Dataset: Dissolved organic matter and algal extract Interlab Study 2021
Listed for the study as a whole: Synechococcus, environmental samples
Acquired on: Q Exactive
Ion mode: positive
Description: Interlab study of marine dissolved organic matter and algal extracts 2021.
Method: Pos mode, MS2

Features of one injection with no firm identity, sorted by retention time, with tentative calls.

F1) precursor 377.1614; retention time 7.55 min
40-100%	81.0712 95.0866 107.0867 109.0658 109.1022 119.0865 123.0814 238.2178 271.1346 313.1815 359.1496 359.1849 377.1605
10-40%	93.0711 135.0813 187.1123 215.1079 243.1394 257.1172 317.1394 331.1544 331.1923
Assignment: Neutral losses: H2O to 359.1496, C2H4O2 to 317.1394, C6H10O5 to 215.1079. Peaks explained: 359.1496 C20H23O6+, 271.1346 C17H19O3+, 119.0865 C9H11+, 109.0658 C7H9O+, 107.0867 C8H11+, 81.0712 C6H9+. Likely formula C20H24O7 ([M+H]+, ion C20H25O7+). (p = 0.78)

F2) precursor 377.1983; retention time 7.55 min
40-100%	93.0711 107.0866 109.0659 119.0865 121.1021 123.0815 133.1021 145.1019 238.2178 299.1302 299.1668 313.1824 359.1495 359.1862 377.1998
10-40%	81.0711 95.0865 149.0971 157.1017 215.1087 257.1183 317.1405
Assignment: Neutral losses: CH2O2 + H2O to 313.1824. Fragments: 359.1862 C21H27O5+, 119.0865 C9H11+. Likely formula C21H28O6 ([M+H]+, ion C21H29O6+). (p = 0.92)

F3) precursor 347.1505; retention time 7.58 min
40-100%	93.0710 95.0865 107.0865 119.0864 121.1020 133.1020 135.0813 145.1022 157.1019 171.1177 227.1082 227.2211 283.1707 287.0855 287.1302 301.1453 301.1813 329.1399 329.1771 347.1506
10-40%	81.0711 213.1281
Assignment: Neutral losses: H2O to 329.1399, CH2O2 to 301.1453, C2H4O2 to 287.1302, C6H8O6 to 171.1177. Ion formula C19H23O6+; adduct and structure open. This scan alone may not settle the call. (p = 0.98)

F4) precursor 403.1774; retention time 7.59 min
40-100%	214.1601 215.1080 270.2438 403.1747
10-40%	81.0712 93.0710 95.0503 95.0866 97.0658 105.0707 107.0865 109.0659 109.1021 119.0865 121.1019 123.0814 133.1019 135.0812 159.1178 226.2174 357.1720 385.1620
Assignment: Neutral losses: CH2O2 to 357.1720. Peaks explained: 215.1080 C14H15O2+, 81.0712 C6H9+. Likely formula C22H26O7 ([M+H]+, ion C22H27O7+). (p = 0.80)

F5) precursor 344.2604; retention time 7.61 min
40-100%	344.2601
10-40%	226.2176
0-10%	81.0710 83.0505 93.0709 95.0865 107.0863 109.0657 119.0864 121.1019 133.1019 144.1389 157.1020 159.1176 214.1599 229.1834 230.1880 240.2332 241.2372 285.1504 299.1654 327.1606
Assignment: Fragment formulas: 240.2332 C15H30NO+, 226.2176 C14H28NO+, 214.1599 C15H20N+, 95.0865 C7H11+. Likely formula C22H33NO2 ([M+H]+, ion C22H34NO2+). (p = 0.72)

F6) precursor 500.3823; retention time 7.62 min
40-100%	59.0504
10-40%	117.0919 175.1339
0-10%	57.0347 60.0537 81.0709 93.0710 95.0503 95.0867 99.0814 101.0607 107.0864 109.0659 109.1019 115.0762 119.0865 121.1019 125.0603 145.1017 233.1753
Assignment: Peaks explained: 117.0919 C6H13O2+, 59.0504 C3H7O+. Tentatively PPG (8), CC(O)COC(C)COC(C)COC(C)COC(C)COC(C)COC(C)COC(C)CO (C24H50O9, [M+NH4]+). (p = 0.57).
Structure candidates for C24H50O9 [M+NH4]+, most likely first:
PPG (8), CC(O)COC(C)COC(C)COC(C)COC(C)COC(C)COC(C)COC(C)CO: 0.57
CC(O)COC(C)COC(C)COC(C)COCC(C)OCC(C)OCC(C)OCC(C)O: 0.08
not listed: 0.35

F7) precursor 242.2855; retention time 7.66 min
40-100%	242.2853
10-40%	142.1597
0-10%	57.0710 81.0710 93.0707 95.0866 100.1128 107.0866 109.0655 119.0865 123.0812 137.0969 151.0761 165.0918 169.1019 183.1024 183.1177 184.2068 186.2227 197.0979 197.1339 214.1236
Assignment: Neutral losses: C4H8 to 186.2227. Assigned ions: 186.2227 C12H28N+, 184.2068 C12H26N+, 142.1597 C9H20N+, 100.1128 C6H14N+, 57.0710 C4H9+. [M]+ of C16H36N; a weak lead is Tetrabutylammonium, CCCC[N+](CCCC)(CCCC)CCCC or something close to it.

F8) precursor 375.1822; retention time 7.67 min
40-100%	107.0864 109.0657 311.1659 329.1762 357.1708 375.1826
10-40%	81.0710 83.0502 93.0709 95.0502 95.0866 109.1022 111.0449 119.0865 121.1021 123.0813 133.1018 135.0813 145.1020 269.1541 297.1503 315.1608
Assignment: Neutral losses: H2O to 357.1708, CH2O2 to 329.1762, C2H4O2 to 315.1608, CH2O2 + H2O to 311.1659. Fragment formulas: 357.1708 C21H25O5+, 329.1762 C20H25O4+, 311.1659 C20H23O3+, 107.0864 C8H11+. Likely formula C21H26O6 ([M+H]+, ion C21H27O6+). (p = 0.85).
Structure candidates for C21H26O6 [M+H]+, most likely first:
CC(C)C12OC1C1OC13C1(C)CCC4=C(COC4=O)C1CC1(C)OC13C2O: 0.15
Picrasin b, COC1=C(C)C2CC(=O)OC3CC4C(C)=CC(O)C(=O)C4(C)C(C1=O)C32C: 0.12
CC(C)C12OC1(C)C1OC13C1(C)CCC4=C(COC4=O)C1CC1OC13C2O: 0.09
CC(C)C12OC1C1OC13C1(C)CCC4=C(COC4=O)C1CC1OC13C2(C)O: 0.07
not listed: 0.57

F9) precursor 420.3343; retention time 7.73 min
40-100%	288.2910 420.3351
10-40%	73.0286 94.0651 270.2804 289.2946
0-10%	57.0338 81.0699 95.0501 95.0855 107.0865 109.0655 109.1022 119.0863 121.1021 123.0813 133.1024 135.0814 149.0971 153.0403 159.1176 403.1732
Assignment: Neutral losses: C5H8O4 to 288.2910. Candidate ion formulas, none certain: C22H46NO6+ 0.52. Assuming C22H46NO6+: assigned ions: 288.2910 C17H38NO2+, 270.2804 C17H36NO+, 73.0286 C3H5O2+.

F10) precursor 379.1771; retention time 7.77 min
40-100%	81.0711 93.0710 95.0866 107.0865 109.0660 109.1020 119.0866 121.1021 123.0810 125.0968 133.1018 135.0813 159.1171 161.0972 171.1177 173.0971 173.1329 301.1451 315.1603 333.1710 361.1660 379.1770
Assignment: Neutral losses: H2O to 361.1660, CH2O2 to 333.1710, CH2O2 + H2O to 315.1603. Fragments: 361.1660 C20H25O6+, 315.1603 C19H23O4+, 301.1451 C18H21O4+, 95.0866 C7H11+, 93.0710 C7H9+, 81.0711 C6H9+. Likely formula C20H26O7 ([M+H]+, ion C20H27O7+). (p = 0.71)

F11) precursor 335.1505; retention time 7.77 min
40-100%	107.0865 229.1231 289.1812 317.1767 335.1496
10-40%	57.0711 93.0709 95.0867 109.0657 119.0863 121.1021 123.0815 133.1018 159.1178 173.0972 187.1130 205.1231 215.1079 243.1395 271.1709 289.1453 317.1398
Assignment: Neutral losses: H2O to 317.1398, CH2O2 to 289.1453, C6H10O5 to 173.0972, C6H8O6 to 159.1178. Best ion formula, uncertain: C18H23O6+. (p = 0.72)

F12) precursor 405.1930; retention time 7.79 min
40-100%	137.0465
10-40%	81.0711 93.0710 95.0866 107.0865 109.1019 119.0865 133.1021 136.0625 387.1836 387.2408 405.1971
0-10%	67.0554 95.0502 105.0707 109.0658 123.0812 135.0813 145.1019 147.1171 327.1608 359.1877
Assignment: Neutral losses: H2O to 387.1836. Main product ions: 107.0865 C8H11+, 95.0866 C7H11+, 93.0710 C7H9+, 81.0711 C6H9+. Likely formula C22H28O7 ([M+H]+, ion C22H29O7+). Much of the strong signal is not assigned to this ion.

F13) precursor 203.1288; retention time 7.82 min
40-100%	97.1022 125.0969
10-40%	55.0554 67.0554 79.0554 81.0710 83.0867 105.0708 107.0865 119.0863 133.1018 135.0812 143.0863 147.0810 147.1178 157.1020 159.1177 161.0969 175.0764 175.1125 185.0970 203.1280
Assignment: Fragments: 125.0969 C8H13O+, 107.0865 C8H11+, 97.1022 C7H13+, 83.0867 C6H11+. [M+H]+ of C10H18O4; a weak lead is COC(=O)CCCCCCCC(=O)O or something close to it. (p = 0.51).
Structure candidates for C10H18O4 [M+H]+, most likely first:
COC(=O)CCCCCCCC(=O)O: 0.36
Sebacic acid, O=C(O)CCCCCCCCC(=O)O: 0.09
not listed: 0.55

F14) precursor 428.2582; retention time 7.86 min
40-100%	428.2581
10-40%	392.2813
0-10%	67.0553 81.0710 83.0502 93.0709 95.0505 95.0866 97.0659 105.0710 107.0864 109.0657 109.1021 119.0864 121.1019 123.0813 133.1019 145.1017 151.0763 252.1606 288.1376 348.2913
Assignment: Neutral losses: HCl to 392.2813, HPO3 to 348.2913. By mass alone: 119.0864 C9H11+, 109.1021 C8H13+, 109.0657 C7H9O+, 107.0864 C8H11+, 97.0659 C6H9O+, 95.0505 C6H7O+, 93.0709 C7H9+, 81.0710 C6H9+.

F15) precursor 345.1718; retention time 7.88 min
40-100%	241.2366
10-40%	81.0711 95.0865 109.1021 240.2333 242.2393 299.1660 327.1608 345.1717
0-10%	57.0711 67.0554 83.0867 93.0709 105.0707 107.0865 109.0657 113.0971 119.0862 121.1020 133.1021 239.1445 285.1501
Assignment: Neutral losses: H2O to 327.1608, CH2O2 to 299.1660. Main product ions: 327.1608 C20H23O4+, 299.1660 C19H23O3+, 109.1021 C8H13+, 107.0865 C8H11+, 95.0865 C7H11+, 81.0711 C6H9+. Likely formula C20H24O5 ([M+H]+, ion C20H25O5+).
